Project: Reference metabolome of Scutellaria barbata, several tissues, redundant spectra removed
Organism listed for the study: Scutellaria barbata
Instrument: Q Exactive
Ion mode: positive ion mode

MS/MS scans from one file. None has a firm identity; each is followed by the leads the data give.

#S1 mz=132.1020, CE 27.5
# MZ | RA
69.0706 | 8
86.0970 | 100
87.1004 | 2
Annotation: Tentatively Isoleucine, CCC(C)C(N)C(=O)O or a related isomer (C6H13NO2, [M+H]+). Likely class: Carboxylic acids and derivatives.
Annotated peaks: m/z 69.0706 C5H9+ (loss of CH5NO2); m/z 86.0970 C5H12N+ (loss of CH2O2)
Ranked candidates for C6H13NO2 [M+H]+: Isoleucine, CCC(C)C(N)C(=O)O 53%; Leucine, CC(C)CC(N)C(=O)O 9%; Norleucine, CCCCC(N)C(=O)O 3%; none of these 35%

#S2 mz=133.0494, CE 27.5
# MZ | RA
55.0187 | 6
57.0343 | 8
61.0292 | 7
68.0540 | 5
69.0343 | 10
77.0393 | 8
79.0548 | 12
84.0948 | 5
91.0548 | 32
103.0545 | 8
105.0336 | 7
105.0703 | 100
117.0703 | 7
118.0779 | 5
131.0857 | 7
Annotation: Best ion formula, uncertain: C5H9O4+. The call may need more than this one scan. Much of the strong signal is not assigned to this ion.

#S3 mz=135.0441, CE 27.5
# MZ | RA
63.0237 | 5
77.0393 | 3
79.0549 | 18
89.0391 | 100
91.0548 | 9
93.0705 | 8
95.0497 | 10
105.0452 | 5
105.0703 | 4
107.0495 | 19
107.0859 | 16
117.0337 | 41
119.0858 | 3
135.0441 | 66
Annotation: Likely formula C8H6O2 ([M+H]+, ion C8H7O2+).
Annotated peaks: m/z 63.0237 C5H3+ (loss of C3H4O2); m/z 79.0549 C6H7+ (loss of C2O2); m/z 89.0391 C7H5+ (loss of CH2O2); m/z 91.0548 C7H7+ (loss of CO2); m/z 107.0495 C7H7O+ (loss of CO); m/z 117.0337 C8H5O+ (loss of H2O); m/z 135.0441 precursor
Ranked candidates for C8H6O2 [M+H]+: Phthalide, O=C1OCc2ccccc21 5%; cycloocta-2,5,7-triene-1,4-dione, O=c1ccccc(=O)cc1 5%; 4H-1-benzofuran-2-one, O=C1C=C2CC=CC=C2O1 4%; Phthalaldehyde, O=Cc1ccccc1C=O 3%; none of these 83%

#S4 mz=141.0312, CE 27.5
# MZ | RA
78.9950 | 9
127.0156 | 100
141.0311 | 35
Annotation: Best ion formula, uncertain: C3H10O4P+. Likely class: Organic phosphoric acids and derivatives.
Annotated peaks: m/z 127.0156 C2H8O4P+ (loss of CH2); m/z 141.0311 precursor
Ranked candidates for C3H9O4P [M+H]+: Trimethyl phosphate, COP(=O)(OC)OC 21%; none of these 79%

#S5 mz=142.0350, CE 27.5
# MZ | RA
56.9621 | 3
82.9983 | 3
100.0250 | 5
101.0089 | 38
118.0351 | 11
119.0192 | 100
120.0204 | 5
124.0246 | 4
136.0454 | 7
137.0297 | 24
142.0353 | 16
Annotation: Probably not a sample metabolite as such: magnesium adduct ion, MgC4H8NO3+.

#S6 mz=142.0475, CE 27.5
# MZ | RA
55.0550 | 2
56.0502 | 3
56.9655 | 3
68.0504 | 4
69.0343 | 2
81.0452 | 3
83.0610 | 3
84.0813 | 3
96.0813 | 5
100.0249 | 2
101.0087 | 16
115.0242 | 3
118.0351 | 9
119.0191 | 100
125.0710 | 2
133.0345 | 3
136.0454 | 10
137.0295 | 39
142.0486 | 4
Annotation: Best ion formula, uncertain: C4H9NNaO3+. The call may need more than this one scan. Much of the strong signal is not assigned to this ion.

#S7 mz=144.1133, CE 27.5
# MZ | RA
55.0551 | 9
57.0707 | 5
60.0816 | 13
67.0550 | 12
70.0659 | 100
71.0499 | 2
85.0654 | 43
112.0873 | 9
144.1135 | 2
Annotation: Likely formula C6H13N3O ([M+H]+, ion C6H14N3O+).
Annotated peaks: m/z 55.0551 C4H7+ (loss of C2H7N3O); m/z 57.0707 C4H9+ (loss of C2H5N3O); m/z 60.0816 C3H10N+ (loss of C3H4N2O); m/z 67.0550 C5H7+ (loss of CH7N3O); m/z 70.0659 C4H8N+ (loss of C2H6N2O); m/z 85.0654 C5H9O+ (loss of CH5N3); m/z 112.0873 C5H10N3+ (loss of CH4O); m/z 144.1135 precursor
Ranked candidates for C6H13N3O [M+H]+: 2-methoxypyrrolidine-1-carboximidamide, COC1CCCN1C(=N)N 39%; none of these 61%

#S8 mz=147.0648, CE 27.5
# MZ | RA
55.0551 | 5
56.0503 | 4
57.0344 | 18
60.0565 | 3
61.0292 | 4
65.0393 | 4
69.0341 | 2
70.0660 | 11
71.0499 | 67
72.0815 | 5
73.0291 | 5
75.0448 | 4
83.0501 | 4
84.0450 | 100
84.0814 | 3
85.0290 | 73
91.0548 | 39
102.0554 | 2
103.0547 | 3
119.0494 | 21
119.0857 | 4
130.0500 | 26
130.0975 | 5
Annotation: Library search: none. No confident formula. By mass alone: 85.0290 C4H5O2+, 84.0450 C4H6NO+. Possible markers: 84.0450 (glutamate or glutamine fragment).

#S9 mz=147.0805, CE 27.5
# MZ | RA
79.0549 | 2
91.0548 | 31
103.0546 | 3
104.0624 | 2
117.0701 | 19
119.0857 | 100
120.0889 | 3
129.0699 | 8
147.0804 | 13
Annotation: Tentatively 2,4,6-trimethylbenzoic acid, Cc1cc(C)c(C(=O)O)c(C)c1 (C10H12O2, [M+H-H2O]+). Likely class: Benzene and substituted derivatives.
Annotated peaks: m/z 91.0548 C7H7+ (loss of C3H4O); m/z 117.0701 C9H9+ (loss of CH2O); m/z 119.0857 C9H11+ (loss of CO); m/z 129.0699 C10H9+ (loss of H2O); m/z 147.0804 precursor
Ranked candidates for C10H12O2 [M+H-H2O]+: 2,4,6-trimethylbenzoic acid, Cc1cc(C)c(C(=O)O)c(C)c1 52%; none of these 48%

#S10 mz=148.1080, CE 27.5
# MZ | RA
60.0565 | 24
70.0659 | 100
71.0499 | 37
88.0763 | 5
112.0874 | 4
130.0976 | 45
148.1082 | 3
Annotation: [M+H]+ of C5H13N3O2, probably 2-(4,4-dihydroxybutyl)guanidine, NC(N)=NCCCC(O)O. Likely class: Organonitrogen compounds.
Annotated peaks: m/z 70.0659 C4H8N+ (loss of CH6N2O2); m/z 71.0499 C4H7O+ (loss of CH7N3O); m/z 88.0763 C4H10NO+ (loss of CH4N2O); m/z 112.0874 C5H10N3+ (loss of 2 H2O); m/z 130.0976 C5H12N3O+ (loss of H2O); m/z 148.1082 precursor
Ranked candidates for C5H13N3O2 [M+H]+: 2-(4,4-dihydroxybutyl)guanidine, NC(N)=NCCCC(O)O 72%; none of these 28%

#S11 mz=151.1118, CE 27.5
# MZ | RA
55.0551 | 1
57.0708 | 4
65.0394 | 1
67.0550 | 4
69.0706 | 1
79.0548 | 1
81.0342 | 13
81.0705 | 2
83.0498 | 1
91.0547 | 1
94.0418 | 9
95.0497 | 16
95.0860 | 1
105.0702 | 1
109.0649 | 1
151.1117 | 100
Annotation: Tentatively (5-pentylfuran-2-yl)methanol, CCCCCc1ccc(CO)o1 (C10H16O2, [M+H-H2O]+).
Annotated peaks: m/z 55.0551 C4H7+ (loss of C6H8O); m/z 57.0708 C4H9+ (loss of C6H6O); m/z 67.0550 C5H7+ (loss of C5H8O); m/z 69.0706 C5H9+ (loss of C5H6O); m/z 79.0548 C6H7+ (loss of C4H8O); m/z 81.0342 C5H5O+ (loss of C5H10); m/z 81.0705 C6H9+ (loss of C4H6O); m/z 94.0418 C6H6O+•; m/z 95.0497 C6H7O+ (loss of C4H8); m/z 95.0860 C7H11+ (loss of C3H4O); m/z 105.0702 C8H9+ (loss of C2H6O); m/z 109.0649 C7H9O+ (loss of C3H6); m/z 151.1117 precursor
Ranked candidates for C10H16O2 [M+H-H2O]+: (5-pentylfuran-2-yl)methanol, CCCCCc1ccc(CO)o1 62%; none of these 38%

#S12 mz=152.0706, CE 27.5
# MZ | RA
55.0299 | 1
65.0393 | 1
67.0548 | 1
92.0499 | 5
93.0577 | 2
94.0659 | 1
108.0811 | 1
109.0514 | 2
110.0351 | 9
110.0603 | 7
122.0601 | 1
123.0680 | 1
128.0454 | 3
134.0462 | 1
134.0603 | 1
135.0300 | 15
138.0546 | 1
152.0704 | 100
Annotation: Likely formula C8H9NO2 ([M+H]+, ion C8H10NO2+).

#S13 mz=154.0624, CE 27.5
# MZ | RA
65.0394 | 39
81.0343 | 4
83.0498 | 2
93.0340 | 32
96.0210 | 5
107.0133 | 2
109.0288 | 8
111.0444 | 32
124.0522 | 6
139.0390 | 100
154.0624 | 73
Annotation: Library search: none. Formula candidates: C4H13NO3P+ 0.28. By mass alone: 139.0390 C7H7O3+, 111.0444 C6H7O2+, 109.0288 C6H5O2+, 93.0340 C6H5O+.

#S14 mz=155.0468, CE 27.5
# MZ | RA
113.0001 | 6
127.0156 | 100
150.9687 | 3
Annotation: Tentatively Diethyl hydrogen phosphate, CCOP(=O)(O)OCC (C4H11O4P, [M+H]+).
Annotated peaks: m/z 113.0001 CH6O4P+ (loss of C3H6); m/z 127.0156 C2H8O4P+ (loss of C2H4)
Ranked candidates for C4H11O4P [M+H]+: Diethyl hydrogen phosphate, CCOP(=O)(O)OCC 52%; ethyl dimethyl phosphate, CCOP(=O)(OC)OC 6%; ethoxy(2-hydroxyethyl)phosphinic acid, CCOP(=O)(O)CCO 5%; none of these 37%

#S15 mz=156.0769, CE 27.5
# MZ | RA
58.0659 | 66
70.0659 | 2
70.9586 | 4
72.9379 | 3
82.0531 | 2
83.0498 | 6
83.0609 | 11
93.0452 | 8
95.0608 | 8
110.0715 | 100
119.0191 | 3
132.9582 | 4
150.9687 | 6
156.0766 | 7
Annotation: [M+H]+ of C6H9N3O2, probably histidine, NC(Cc1c[nH]cn1)C(=O)O. Likely class: Carboxylic acids and derivatives.
Annotated peaks: m/z 58.0659 C3H8N+ (loss of C3H2N2O2); m/z 83.0498 C5H7O+ (loss of CH3N3O); m/z 83.0609 C4H7N2+ (piece *Cc1c[nH]cn1); m/z 93.0452 C5H5N2+ (loss of CH5NO2); m/z 95.0608 C5H7N2+ (loss of CH3NO2); m/z 110.0715 C5H8N3+ histidine immonium; m/z 156.0766 precursor
Ranked candidates for C6H9N3O2 [M+H]+: histidine, NC(Cc1c[nH]cn1)C(=O)O 87%; none of these 13%

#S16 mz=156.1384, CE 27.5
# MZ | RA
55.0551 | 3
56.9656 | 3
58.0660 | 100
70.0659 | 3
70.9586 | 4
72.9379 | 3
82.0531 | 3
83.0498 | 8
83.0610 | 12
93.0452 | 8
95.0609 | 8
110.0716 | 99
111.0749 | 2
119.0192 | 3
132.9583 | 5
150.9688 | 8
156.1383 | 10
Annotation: [M+H]+ of C9H17NO, probably Triacetonamine, CC1(C)CC(=O)CC(C)(C)N1.

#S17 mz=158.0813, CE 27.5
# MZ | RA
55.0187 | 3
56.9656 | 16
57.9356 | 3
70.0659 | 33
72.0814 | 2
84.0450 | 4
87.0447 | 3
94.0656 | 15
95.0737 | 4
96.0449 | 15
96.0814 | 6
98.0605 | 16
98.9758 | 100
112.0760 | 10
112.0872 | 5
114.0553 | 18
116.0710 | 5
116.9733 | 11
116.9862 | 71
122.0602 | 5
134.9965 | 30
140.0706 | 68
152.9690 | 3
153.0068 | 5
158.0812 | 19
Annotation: Likely formula C7H11NO3 ([M+H]+, ion C7H12NO3+). Much of the strong signal is not assigned to this ion.

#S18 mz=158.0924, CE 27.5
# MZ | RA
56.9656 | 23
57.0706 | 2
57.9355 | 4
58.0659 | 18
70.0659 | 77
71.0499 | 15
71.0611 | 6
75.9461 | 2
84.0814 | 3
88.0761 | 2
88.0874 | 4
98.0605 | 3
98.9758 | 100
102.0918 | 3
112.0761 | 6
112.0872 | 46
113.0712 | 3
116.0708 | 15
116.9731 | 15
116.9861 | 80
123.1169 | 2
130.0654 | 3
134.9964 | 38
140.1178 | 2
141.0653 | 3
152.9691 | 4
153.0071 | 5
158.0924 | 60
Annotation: Likely formula C6H11N3O2 ([M+H]+, ion C6H12N3O2+).

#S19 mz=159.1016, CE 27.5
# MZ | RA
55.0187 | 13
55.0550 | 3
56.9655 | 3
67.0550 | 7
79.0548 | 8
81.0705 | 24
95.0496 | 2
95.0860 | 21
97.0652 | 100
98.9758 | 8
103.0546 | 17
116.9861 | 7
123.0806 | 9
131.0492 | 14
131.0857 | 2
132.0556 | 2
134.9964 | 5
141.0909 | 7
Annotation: Likely formula C8H14O3 ([M+H]+, ion C8H15O3+).
Annotated peaks: m/z 55.0187 C3H3O+; m/z 67.0550 C5H7+ (loss of C3H8O3); m/z 79.0548 C6H7+ (loss of C2H8O3); m/z 81.0705 C6H9+ (loss of C2H6O3); m/z 95.0860 C7H11+ (loss of CH2O2 + H2O); m/z 97.0652 C6H9O+ (loss of C2H6O2); m/z 123.0806 C8H11O+ (loss of 2 H2O); m/z 141.0909 C8H13O2+ (loss of H2O)
